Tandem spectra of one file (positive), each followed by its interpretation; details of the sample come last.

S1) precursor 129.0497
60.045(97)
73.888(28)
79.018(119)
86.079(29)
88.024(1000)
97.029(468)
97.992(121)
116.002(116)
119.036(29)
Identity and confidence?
No annotation. Elutes at 226 s.

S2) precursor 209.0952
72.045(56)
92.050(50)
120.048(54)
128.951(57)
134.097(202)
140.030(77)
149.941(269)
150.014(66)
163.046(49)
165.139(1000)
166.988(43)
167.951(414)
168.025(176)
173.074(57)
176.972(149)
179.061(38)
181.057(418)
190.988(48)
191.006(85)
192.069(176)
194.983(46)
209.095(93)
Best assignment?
Losses from the precursor: NH3 to 192.069. By mass alone: 134.097 C9H12N+, 72.045 C3H6NO+. Elutes at 226 s.

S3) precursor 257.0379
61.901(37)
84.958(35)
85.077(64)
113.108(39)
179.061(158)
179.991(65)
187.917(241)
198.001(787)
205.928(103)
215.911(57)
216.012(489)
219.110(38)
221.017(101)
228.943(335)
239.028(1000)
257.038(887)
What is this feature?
Candidate ion formulas, none certain: C13H9N2O2S+, score 0.71; C7H10N2NaO7+, score 0.28. Top candidate: [M+H]+ of C13H8N2O2S. Under C13H9N2O2S+: main product ions: 239.028 C13H7N2OS+, 216.012 C11H6NO2S+, 179.061 C12H7N2+. Losses from the precursor: H2O to 239.028, 2 H2O to 221.017. Elutes at 230 s.

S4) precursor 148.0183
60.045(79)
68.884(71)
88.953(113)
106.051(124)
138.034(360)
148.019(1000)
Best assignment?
By mass alone: 60.045 C2H6NO+. Elutes at 230 s.

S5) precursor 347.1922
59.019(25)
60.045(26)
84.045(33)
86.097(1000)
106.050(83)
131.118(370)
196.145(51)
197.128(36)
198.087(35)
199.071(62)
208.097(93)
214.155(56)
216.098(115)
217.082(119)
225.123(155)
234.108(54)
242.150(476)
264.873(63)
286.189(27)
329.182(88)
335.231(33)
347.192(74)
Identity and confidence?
[M+H]+ of C14H26N4O6; a weak lead is Ile-Gln-Ser, CCC(C)C(N)C(=O)NC(CCC(N)=O)C(=O)NC(CO)C(=O)O or something close to it. Elutes at 230 s.
Structure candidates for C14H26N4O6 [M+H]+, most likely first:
- Ile-Gln-Ser, CCC(C)C(N)C(=O)NC(CCC(N)=O)C(=O)NC(CO)C(=O)O: 20%
- Leu-Gln-Ser, CC(C)CC(N)C(=O)NC(CCC(N)=O)C(=O)NC(CO)C(=O)O: 12%
- something else: 68%
Peak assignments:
- 347.192 C14H27N4O6+ precursor
- 329.182 C14H25N4O5+
- 242.150 C11H20N3O3+
- 234.108 C8H16N3O5+
- 225.123 C11H17N2O3+
- 217.082 C8H13N2O5+
- 216.098 C8H14N3O4+
- 214.155 C10H20N3O2+
- 208.097 C11H14NO3+
- 196.145 C10H18N3O+
- 131.118 C6H15N2O+
- 106.050 C3H8NO3+
- 86.097 C5H12N+

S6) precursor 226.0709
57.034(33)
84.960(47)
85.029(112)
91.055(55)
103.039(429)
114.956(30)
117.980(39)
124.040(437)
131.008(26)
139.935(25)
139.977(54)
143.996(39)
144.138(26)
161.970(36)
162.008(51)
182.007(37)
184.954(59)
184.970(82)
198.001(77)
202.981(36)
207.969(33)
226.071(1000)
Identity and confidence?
Best ion formula, uncertain: C10H12NO5+. Elutes at 231 s.
Peak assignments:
- 226.071 C10H12NO5+ precursor
- 124.040 C6H6NO2+
- 103.039 C4H7O3+
- 91.055 C7H7+
- 85.029 C4H5O2+
- 57.034 C3H5O+

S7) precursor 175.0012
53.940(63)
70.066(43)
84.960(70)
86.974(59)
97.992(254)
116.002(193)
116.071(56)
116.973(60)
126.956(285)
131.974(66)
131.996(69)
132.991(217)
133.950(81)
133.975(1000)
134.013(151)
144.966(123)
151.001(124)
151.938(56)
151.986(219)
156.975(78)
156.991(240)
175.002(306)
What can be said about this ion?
Losses from the precursor: H2O to 156.991, C2H2O to 132.991. Elutes at 232 s.

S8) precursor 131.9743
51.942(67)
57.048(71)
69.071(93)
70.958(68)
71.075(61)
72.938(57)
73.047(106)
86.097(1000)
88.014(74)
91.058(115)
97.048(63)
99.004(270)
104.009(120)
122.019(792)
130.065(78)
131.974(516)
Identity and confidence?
No confident match or formula. Elutes at 235 s.

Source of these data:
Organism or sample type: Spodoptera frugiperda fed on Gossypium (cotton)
Mass spectrometer: Q Exactive
Preparation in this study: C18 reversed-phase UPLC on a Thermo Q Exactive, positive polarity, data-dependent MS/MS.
Material: larval faeces
Method: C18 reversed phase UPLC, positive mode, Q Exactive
Title: Massive Cotton pos gutcontent faeces
MassIVE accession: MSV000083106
